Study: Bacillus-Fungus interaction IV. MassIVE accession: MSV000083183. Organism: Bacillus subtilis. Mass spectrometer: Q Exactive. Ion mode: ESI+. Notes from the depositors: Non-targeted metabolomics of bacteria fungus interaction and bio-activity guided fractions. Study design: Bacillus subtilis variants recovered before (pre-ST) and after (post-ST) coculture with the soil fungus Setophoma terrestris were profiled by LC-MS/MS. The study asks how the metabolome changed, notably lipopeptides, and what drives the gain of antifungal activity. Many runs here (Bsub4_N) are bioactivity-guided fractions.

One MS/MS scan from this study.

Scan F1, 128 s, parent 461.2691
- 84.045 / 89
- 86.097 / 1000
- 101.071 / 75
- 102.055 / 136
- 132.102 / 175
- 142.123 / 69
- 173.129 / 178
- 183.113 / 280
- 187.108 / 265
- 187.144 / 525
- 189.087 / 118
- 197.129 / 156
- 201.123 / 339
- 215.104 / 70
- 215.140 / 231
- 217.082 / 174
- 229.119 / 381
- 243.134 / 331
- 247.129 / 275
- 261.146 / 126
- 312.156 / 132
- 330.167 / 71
Low-mass fragments fit 102.055 C4H8NO2+, 101.071 C4H9N2O+, 86.097 C5H12N+, 84.045 C4H6NO+. Often a marker: 86.097 (leucine or isoleucine immonium); isomers are possible. Ranked ion formulas (unconfirmed): C22H41N2O6S+ (score 0.14, explains 100%). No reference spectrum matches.
